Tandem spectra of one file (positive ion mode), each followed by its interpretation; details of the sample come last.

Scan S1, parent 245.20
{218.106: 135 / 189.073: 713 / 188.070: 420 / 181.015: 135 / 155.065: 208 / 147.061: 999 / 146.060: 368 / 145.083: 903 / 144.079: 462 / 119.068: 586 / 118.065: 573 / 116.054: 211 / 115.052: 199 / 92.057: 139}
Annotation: Likely inorganic or metal-containing ion. This scan alone may not settle the call. It comes off at 6.3 min.

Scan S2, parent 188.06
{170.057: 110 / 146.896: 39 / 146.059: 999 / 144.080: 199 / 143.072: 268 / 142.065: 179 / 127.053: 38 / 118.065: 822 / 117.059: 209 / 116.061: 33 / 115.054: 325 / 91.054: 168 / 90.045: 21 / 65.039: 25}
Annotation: Likely inorganic or metal-containing ion. This scan alone may not settle the call. It comes off at 6.4 min.

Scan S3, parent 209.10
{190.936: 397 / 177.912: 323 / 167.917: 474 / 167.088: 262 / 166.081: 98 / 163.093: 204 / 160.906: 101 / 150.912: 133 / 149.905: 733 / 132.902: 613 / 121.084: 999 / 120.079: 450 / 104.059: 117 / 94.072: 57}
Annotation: Likely inorganic or metal-containing ion. This scan alone may not settle the call. It comes off at 6.4 min.

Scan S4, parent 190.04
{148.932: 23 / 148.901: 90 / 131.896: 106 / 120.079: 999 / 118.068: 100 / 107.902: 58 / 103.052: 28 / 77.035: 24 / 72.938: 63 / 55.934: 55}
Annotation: Likely inorganic or metal-containing ion. This scan alone may not settle the call. It comes off at 6.4 min.

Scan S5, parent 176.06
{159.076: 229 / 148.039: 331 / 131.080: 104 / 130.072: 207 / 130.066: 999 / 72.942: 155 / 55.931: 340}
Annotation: Likely inorganic or metal-containing ion. This scan alone may not settle the call. It comes off at 6.4 min.

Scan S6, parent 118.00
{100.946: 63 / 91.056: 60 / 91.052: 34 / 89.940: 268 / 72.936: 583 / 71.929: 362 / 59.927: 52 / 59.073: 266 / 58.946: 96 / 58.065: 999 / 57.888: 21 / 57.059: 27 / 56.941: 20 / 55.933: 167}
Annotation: Likely inorganic or metal-containing ion. It comes off at 6.5 min.

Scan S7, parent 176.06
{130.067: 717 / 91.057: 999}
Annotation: Likely inorganic or metal-containing ion. This scan alone may not settle the call. It comes off at 6.5 min.

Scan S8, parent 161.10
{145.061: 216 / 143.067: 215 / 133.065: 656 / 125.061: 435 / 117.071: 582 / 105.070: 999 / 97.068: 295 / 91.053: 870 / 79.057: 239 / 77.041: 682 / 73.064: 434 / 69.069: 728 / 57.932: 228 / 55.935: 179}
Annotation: Likely inorganic or metal-containing ion. This scan alone may not settle the call. It comes off at 6.5 min.

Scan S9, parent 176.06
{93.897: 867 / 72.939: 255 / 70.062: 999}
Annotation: Likely inorganic or metal-containing ion. This scan alone may not settle the call. It comes off at 6.5 min.

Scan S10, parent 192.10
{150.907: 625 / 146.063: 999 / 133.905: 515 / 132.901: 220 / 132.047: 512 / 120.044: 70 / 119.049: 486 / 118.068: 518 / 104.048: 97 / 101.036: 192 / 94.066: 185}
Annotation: Likely inorganic or metal-containing ion. This scan alone may not settle the call. It comes off at 6.5 min.

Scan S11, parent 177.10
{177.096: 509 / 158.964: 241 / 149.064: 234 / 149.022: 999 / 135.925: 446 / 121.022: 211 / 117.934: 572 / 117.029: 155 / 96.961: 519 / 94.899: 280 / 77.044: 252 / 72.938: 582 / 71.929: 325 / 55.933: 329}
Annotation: Likely inorganic or metal-containing ion. It comes off at 6.5 min.

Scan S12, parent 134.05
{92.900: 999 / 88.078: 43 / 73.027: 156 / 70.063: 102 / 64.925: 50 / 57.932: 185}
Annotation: Likely inorganic or metal-containing ion. This scan alone may not settle the call. It comes off at 6.6 min.

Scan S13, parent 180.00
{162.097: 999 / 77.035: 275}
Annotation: Likely inorganic or metal-containing ion. This scan alone may not settle the call. It comes off at 6.6 min.

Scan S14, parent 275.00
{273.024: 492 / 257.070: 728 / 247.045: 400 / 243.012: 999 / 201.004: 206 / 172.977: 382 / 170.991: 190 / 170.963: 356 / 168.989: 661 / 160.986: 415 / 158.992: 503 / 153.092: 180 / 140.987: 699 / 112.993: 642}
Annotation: No annotation. It comes off at 6.7 min.

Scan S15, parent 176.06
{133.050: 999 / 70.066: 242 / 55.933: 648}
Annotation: Likely inorganic or metal-containing ion. This scan alone may not settle the call. It comes off at 6.7 min.

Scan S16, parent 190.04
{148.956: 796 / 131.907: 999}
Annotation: Likely inorganic or metal-containing ion. This scan alone may not settle the call. It comes off at 6.7 min.

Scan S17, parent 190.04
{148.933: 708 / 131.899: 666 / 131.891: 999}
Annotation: Likely inorganic or metal-containing ion. This scan alone may not settle the call. It comes off at 6.7 min.

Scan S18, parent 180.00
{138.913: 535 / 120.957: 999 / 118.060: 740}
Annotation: Likely inorganic or metal-containing ion. This scan alone may not settle the call. It comes off at 6.8 min.

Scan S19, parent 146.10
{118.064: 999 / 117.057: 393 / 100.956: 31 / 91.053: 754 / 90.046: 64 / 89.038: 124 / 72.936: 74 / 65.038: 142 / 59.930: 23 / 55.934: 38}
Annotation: Likely inorganic or metal-containing ion. This scan alone may not settle the call. It comes off at 6.8 min.

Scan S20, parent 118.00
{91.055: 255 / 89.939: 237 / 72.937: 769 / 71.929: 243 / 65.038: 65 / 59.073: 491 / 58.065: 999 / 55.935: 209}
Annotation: Likely inorganic or metal-containing ion. It comes off at 6.8 min.

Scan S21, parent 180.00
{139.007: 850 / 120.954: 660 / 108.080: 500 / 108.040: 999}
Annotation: Likely inorganic or metal-containing ion. This scan alone may not settle the call. It comes off at 6.9 min.

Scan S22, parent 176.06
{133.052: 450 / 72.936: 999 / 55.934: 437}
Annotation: Likely inorganic or metal-containing ion. This scan alone may not settle the call. It comes off at 6.9 min.

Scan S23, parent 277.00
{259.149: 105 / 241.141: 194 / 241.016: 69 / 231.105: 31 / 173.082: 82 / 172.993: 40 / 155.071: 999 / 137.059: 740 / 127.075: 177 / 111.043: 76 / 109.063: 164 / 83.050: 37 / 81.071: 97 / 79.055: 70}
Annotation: Likely inorganic or metal-containing ion. This scan alone may not settle the call. It comes off at 6.9 min.

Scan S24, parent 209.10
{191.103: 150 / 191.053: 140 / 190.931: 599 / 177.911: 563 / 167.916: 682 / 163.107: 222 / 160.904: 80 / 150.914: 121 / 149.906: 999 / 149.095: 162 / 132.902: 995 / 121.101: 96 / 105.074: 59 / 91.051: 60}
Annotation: Likely inorganic or metal-containing ion. It comes off at 6.9 min.

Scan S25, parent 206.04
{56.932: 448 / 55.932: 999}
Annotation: Likely inorganic or metal-containing ion. This scan alone may not settle the call. It comes off at 6.9 min.

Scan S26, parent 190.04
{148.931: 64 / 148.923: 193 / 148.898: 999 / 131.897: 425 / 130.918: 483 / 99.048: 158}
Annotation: Likely inorganic or metal-containing ion. This scan alone may not settle the call. It comes off at 7.0 min.

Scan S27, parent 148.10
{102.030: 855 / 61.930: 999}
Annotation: Likely inorganic or metal-containing ion. This scan alone may not settle the call. It comes off at 7.0 min.

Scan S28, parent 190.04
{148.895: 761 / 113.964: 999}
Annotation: Likely inorganic or metal-containing ion. This scan alone may not settle the call. It comes off at 7.0 min.

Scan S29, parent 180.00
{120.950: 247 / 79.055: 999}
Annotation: Likely inorganic or metal-containing ion. This scan alone may not settle the call. It comes off at 7.0 min.

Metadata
Species: Mus musculus
Instrument: ABI Sciex 5600 TripleTOF
Preparation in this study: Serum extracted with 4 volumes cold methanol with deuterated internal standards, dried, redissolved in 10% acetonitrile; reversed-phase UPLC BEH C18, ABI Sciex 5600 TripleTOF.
Material: serum
Genotype: wild type
Treatment: none (chow diet)
Run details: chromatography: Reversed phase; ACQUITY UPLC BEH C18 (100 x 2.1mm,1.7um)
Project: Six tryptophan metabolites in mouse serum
